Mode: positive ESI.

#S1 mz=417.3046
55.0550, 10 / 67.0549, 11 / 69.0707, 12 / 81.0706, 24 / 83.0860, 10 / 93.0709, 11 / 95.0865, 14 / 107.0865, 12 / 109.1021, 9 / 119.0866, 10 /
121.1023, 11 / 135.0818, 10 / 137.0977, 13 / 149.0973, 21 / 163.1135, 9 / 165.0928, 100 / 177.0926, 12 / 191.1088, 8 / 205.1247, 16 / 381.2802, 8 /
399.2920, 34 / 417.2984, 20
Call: By mass alone: 83.0860 C6H11+, 81.0706 C6H9+, 69.0707 C5H9+, 67.0549 C5H7+, 55.0550 C4H7+. RT 7.9 min.

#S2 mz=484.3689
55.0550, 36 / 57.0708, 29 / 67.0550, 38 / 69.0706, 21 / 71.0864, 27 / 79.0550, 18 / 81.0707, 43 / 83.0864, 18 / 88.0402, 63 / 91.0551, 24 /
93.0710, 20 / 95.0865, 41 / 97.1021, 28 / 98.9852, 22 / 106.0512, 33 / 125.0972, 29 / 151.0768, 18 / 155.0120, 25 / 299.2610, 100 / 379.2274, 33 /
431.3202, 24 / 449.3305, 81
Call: Losses from the precursor: H2O + NH3 to 449.3305. By mass alone: 79.0550 C6H7+, 69.0706 C5H9+. RT 7.7 min.

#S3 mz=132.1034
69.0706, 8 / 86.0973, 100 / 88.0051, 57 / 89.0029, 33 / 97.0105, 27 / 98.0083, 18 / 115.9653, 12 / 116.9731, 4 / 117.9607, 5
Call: Losses from the precursor: CH2O2 to 86.0973. By mass alone: 69.0706 C5H9+. RT 7.7 min.

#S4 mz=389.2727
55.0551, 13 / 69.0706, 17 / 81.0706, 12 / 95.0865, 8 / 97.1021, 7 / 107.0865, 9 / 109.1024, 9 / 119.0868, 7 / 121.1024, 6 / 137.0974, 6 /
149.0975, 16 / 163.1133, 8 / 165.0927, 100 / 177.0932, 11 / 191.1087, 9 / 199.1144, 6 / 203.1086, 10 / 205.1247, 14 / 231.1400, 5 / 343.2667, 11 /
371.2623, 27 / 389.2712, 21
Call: Losses from the precursor: H2O to 371.2623, CH2O2 to 343.2667. By mass alone: 81.0706 C6H9+, 69.0706 C5H9+. RT 8.0 min.

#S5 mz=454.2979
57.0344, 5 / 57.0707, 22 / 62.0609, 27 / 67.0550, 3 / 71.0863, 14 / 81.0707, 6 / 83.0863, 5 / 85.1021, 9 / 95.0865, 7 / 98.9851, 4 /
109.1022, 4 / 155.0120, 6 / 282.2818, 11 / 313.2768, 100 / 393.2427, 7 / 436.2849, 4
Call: Losses from the precursor: C2H8NO4P to 313.2768. By mass alone: 71.0863 C5H11+. RT 7.7 min.

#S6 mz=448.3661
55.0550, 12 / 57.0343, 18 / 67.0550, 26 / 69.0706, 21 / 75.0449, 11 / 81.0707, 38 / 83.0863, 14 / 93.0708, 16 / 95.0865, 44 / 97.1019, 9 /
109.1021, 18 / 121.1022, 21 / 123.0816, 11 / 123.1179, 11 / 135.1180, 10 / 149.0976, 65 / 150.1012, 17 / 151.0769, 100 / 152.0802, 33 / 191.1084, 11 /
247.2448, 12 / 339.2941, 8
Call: By mass alone: 97.1019 C7H13+, 69.0706 C5H9+, 67.0550 C5H7+, 55.0550 C4H7+. RT 7.9 min.

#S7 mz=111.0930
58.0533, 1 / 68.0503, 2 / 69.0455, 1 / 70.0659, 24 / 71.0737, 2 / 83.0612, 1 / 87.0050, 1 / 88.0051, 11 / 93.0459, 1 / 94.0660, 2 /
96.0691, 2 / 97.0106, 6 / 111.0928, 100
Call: By mass alone: 70.0659 C4H8N+, 69.0455 C3H5N2+. Possible markers: 70.0659 (proline immonium). RT 7.9 min.

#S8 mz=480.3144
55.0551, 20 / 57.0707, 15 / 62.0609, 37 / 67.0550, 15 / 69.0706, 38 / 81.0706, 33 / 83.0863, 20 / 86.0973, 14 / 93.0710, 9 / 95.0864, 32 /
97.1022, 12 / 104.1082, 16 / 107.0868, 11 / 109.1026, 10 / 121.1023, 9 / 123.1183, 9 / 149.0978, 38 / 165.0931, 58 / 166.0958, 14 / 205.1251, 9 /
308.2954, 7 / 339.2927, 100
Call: Ion formula probably C27H46NO4S+. This spectrum alone may not be enough to confirm it. RT 7.8 min.
Annotated peaks: 55.0551 C4H7+ | 57.0707 C4H9+ | 62.0609 C2H8NO+ | 67.0550 C5H7+ | 69.0706 C5H9+ | 81.0706 C6H9+ | 83.0863 C6H11+ | 86.0973 C5H12N+ | 95.0864 C7H11+ | 205.1251 C10H21O2S+ | 308.2954 C20H38NO+ (loss of C7H8O3S) | 339.2927 C24H37N+•

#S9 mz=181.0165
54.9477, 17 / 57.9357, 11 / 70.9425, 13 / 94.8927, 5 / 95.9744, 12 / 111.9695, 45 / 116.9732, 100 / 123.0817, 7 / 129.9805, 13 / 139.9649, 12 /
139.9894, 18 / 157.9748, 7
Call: Likely inorganic or metal-containing ion. RT 8.0 min.

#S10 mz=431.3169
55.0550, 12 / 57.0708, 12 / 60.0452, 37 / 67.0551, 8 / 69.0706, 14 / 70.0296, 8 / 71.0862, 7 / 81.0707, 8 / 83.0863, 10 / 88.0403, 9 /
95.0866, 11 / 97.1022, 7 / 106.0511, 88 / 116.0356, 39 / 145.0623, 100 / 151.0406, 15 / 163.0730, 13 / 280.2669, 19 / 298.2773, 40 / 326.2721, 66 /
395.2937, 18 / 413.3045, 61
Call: Losses from the precursor: H2O to 413.3045. By mass alone: 83.0863 C6H11+, 81.0707 C6H9+, 71.0862 C5H11+, 69.0706 C5H9+. RT 7.7 min.

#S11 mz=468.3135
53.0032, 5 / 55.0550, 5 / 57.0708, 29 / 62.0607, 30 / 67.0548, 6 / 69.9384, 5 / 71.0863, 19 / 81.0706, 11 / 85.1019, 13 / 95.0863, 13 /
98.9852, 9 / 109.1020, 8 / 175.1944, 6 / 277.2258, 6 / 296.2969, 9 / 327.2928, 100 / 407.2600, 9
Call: A weak lead: FA 20:4 amide of tyrosine, C29H41NO4, [M+H]+. This scan alone may not settle the call. RT 8.0 min.
Annotated peaks: 55.0550 C4H7+ | 57.0708 C4H9+ | 62.0607 C2H8NO+ | 67.0548 C5H7+ | 71.0863 C5H11+ | 81.0706 C6H9+ | 85.1019 C6H13+ | 95.0863 C7H11+ | 109.1020 C8H13+ | 327.2928 C23H37N+•

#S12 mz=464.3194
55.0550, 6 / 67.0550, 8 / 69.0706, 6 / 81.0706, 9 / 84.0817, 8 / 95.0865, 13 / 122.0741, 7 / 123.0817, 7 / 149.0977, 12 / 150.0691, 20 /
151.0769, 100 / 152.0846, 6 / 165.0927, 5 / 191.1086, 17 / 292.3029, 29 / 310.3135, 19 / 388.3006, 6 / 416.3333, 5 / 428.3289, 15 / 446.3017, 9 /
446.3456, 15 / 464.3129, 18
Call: By mass alone: 81.0706 C6H9+, 69.0706 C5H9+, 67.0550 C5H7+. RT 8.0 min.

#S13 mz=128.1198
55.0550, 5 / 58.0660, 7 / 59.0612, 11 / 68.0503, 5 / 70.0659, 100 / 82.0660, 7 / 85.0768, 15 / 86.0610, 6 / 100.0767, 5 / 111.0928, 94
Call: Losses from the precursor: NH3 to 111.0928. By mass alone: 70.0659 C4H8N+. Possible markers: 70.0659 (proline immonium). RT 7.9 min.

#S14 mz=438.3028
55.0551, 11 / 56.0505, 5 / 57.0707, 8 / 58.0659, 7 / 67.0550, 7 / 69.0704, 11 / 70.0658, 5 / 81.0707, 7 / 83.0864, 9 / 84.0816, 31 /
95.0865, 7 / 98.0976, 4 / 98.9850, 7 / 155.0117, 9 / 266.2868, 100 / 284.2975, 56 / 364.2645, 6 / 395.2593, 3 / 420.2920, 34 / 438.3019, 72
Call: Losses from the precursor: H2O to 420.2920. By mass alone: 69.0704 C5H9+, 67.0550 C5H7+. RT 7.8 min.

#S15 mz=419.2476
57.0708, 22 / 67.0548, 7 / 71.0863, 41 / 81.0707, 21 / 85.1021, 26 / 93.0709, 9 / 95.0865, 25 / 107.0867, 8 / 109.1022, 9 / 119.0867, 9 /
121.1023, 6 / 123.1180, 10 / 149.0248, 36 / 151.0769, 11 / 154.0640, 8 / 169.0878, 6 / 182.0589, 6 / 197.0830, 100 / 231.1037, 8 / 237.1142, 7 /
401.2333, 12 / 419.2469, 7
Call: By mass alone: 71.0863 C5H11+, 67.0548 C5H7+. RT 7.6 min.

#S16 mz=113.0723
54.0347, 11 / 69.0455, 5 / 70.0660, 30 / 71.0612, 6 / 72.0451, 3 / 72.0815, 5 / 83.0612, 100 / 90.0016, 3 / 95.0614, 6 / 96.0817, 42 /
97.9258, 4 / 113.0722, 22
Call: Losses from the precursor: CH2O to 83.0612, HNCO to 70.0660. RT 7.9 min.

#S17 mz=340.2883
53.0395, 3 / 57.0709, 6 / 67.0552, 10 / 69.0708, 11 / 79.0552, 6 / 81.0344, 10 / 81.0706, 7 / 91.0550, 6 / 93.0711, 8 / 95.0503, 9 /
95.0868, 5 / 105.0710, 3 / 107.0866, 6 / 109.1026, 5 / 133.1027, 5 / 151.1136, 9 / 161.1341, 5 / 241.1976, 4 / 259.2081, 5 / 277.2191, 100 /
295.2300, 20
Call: Losses from the precursor: C2H7N to 295.2300. By mass alone: 91.0550 C7H7+, 81.0706 C6H9+. RT 7.7 min.

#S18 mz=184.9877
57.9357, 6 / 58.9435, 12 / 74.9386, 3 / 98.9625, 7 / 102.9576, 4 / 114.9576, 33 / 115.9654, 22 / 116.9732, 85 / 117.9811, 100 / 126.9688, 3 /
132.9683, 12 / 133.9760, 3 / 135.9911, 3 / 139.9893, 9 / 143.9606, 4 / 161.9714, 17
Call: Likely inorganic or metal-containing ion. RT 7.7 min.

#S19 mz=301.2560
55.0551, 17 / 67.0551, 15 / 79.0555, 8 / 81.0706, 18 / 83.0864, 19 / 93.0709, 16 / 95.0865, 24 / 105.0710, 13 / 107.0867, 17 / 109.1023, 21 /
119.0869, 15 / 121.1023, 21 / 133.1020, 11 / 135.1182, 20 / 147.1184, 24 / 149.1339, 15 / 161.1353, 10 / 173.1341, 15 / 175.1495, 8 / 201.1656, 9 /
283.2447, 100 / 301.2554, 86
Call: Losses from the precursor: H2O to 283.2447. By mass alone: 81.0706 C6H9+. RT 7.8 min.

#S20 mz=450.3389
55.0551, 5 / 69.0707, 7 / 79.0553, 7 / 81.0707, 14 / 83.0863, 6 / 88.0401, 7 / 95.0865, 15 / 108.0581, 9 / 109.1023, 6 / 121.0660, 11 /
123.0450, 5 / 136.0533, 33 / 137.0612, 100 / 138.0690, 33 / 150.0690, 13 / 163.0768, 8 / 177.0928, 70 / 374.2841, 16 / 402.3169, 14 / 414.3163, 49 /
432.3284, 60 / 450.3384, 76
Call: Losses from the precursor: H2O to 432.3284, 2 H2O to 414.3163. By mass alone: 83.0863 C6H11+, 81.0707 C6H9+. RT 7.6 min.

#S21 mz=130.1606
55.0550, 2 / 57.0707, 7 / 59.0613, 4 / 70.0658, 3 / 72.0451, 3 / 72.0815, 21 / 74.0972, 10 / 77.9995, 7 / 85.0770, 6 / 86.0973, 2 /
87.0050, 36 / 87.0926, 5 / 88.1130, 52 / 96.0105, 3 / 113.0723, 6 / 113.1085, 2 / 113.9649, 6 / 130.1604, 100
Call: Losses from the precursor: C3H6 to 88.1130, C4H8 to 74.0972. By mass alone: 72.0815 C4H10N+. RT 7.9 min.

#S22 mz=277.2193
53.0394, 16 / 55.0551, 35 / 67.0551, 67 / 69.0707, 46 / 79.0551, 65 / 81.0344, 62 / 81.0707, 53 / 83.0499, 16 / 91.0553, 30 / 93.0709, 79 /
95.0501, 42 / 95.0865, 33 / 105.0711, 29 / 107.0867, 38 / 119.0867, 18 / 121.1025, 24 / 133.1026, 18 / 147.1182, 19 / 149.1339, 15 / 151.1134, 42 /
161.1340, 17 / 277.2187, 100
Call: Not annotated. RT 7.7 min.

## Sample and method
Species: Mus musculus
Instrument: Q Exactive
Study: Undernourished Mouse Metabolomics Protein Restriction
